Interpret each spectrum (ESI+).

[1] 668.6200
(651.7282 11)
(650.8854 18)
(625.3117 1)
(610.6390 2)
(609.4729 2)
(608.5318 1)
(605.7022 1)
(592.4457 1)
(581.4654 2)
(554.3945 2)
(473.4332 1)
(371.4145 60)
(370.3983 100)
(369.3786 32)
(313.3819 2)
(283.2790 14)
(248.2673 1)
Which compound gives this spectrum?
Tentative composition C41H82NO5+. A better scan would help confirm this. Observed at 28.7 min.

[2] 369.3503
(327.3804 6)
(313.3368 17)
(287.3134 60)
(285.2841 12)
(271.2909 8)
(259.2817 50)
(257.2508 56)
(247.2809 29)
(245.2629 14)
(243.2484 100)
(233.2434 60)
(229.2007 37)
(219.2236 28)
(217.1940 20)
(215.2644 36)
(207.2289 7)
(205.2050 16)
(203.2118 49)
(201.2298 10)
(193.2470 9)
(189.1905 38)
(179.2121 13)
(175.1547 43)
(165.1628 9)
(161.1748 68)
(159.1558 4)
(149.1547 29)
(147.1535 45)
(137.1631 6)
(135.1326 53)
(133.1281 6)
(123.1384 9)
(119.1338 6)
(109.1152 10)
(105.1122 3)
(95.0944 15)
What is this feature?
The ion is C27H45+. A better scan would help confirm this. Much of the strong signal is not assigned to this ion. Observed at 28.7 min.

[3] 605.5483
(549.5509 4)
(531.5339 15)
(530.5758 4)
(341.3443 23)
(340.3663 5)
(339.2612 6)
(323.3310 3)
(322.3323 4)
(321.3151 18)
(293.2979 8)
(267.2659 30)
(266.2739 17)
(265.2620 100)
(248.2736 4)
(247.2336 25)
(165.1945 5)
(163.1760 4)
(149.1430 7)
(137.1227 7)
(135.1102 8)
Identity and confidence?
The ion is C39H73O4+. A better scan would help confirm this. Observed at 28.8 min.

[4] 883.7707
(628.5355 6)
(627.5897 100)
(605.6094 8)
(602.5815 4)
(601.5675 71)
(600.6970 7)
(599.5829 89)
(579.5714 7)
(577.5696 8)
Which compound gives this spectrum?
The ion is C55H104NaO6+. A better scan would help confirm this. Observed at 28.8 min.

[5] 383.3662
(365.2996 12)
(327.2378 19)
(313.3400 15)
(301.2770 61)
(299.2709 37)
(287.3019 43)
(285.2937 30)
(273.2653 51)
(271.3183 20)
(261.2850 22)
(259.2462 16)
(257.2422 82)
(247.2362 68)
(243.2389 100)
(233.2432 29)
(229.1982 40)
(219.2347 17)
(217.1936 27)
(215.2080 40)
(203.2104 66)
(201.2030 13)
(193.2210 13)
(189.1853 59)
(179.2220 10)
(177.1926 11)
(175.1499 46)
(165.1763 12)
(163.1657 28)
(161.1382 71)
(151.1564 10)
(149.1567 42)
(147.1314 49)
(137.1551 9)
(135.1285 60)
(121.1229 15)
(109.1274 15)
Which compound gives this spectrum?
The ion is C28H47+. A better scan would help confirm this. Much of the strong signal is not assigned to this ion. Observed at 28.8 min.

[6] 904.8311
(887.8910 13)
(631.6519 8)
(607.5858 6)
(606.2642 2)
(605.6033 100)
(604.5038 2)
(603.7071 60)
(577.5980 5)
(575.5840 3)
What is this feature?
The ion is C57H110NO6+. A better scan would help confirm this. Observed at 28.9 min.

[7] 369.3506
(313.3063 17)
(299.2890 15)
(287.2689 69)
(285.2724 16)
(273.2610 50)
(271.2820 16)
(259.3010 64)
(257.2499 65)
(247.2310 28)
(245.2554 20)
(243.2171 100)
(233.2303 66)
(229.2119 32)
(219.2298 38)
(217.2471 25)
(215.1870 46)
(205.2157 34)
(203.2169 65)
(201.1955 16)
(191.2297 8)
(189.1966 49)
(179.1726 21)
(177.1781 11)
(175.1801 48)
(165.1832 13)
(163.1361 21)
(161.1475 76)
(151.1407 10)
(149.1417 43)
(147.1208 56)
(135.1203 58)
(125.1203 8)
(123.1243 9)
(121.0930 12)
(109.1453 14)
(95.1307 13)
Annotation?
Tentative composition C27H45+. A better scan would help confirm this. Much of the strong signal is not assigned to this ion. Observed at 28.9 min.

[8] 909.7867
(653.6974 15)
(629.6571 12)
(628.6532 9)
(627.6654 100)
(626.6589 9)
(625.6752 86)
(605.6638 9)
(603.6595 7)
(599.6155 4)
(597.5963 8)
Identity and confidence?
The ion is C57H106NaO6+. A better scan would help confirm this. Observed at 28.9 min.

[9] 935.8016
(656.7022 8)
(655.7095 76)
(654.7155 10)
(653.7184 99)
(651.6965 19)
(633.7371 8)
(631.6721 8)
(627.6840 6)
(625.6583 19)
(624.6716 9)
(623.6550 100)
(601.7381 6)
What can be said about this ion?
The ion is C59H108NaO6+. A better scan would help confirm this. Observed at 28.9 min.

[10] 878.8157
(878.8065 4) = precursor
(861.8582 10)
(861.1500 1)
(607.5801 5)
(606.2615 2)
(605.5854 99) = C40H77O3+
(580.3621 2)
(579.5239 100)
(577.5803 94)
(551.5656 2)
(549.5173 2)
Annotation?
The ion is C55H108NO6+. Observed at 29.0 min.

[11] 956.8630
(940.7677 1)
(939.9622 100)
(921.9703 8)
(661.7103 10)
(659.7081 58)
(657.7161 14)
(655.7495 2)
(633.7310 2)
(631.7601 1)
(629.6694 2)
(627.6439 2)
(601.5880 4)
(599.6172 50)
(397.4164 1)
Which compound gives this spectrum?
Tentative composition C61H114NO6+. Observed at 29.0 min.

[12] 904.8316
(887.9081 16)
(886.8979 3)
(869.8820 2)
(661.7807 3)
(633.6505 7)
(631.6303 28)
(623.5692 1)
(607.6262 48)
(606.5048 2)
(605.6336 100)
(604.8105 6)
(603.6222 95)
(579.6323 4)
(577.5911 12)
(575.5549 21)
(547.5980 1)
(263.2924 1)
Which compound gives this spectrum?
The ion is C57H110NO6+. A better scan would help confirm this. Observed at 29.0 min.

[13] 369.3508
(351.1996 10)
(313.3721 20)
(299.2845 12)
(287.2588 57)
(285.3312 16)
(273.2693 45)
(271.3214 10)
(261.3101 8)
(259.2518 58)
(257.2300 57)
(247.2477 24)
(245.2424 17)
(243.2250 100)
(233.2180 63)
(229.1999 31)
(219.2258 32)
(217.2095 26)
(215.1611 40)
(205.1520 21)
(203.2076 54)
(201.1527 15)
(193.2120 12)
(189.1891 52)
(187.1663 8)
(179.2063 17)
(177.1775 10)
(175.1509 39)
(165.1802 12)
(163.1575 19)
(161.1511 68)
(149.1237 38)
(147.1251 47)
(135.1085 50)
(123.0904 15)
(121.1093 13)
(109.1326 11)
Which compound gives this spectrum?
Tentative composition C27H45+. A better scan would help confirm this. Much of the strong signal is not assigned to this ion. Observed at 29.1 min.

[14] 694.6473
(681.8220 6)
(676.6963 16)
(649.8092 6)
(646.8945 5)
(635.9981 5)
(531.8687 6)
(437.3519 4)
(406.3936 5)
(405.4519 5)
(383.1060 6)
(339.3260 9) = C22H43O2+
(311.2936 100) = C20H39O2+
(310.2852 9)
(309.2782 83) = C20H37O2+
(299.9778 5)
(184.0717 10)
(167.1254 5)
(153.0911 8) = C9H13O2+
(123.1169 6) = C9H15+
What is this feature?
Likely SE 29:1/18:2, CCCCCC=CCC=CCCCCCCCC(=O)OC1CCC2(C)C(=CCC3C2CCC2(C)C(C(C)CCC(CC)C(C)C)CCC32)C1 or a close isomer (C47H80O2, [M+NH4]+). A better scan would help confirm this. Observed at 29.2 min.
Chance of each structure for C47H80O2 [M+NH4]+: SE 29:1/18:2, CCCCCC=CCC=CCCCCCCCC(=O)OC1CCC2(C)C(=CCC3C2CCC2(C)C(C(C)CCC(CC)C(C)C)CCC32)C1 0.15; other 0.85

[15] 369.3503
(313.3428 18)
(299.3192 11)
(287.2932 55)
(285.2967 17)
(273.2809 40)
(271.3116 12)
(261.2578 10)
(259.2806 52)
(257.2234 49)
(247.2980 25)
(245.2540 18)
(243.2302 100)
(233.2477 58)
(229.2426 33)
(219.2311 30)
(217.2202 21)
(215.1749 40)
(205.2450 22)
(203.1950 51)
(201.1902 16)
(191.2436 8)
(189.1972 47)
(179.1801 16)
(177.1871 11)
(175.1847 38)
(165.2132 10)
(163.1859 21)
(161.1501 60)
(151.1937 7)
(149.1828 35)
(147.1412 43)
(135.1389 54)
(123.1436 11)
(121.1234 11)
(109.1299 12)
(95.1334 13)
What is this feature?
The ion is C27H45+. A better scan would help confirm this. Much of the strong signal is not assigned to this ion. Observed at 29.3 min.

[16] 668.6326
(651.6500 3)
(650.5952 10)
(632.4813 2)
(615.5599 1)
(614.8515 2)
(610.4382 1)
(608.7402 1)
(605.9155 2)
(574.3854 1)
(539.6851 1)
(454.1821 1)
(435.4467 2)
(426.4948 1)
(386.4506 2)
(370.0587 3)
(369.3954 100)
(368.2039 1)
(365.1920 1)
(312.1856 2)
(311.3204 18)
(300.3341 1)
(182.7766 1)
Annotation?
Tentative composition C45H82NO2+. A better scan would help confirm this. Observed at 29.3 min.

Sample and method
Source: Homo sapiens
Mass spectrometer: LTQ Velos ETD
Run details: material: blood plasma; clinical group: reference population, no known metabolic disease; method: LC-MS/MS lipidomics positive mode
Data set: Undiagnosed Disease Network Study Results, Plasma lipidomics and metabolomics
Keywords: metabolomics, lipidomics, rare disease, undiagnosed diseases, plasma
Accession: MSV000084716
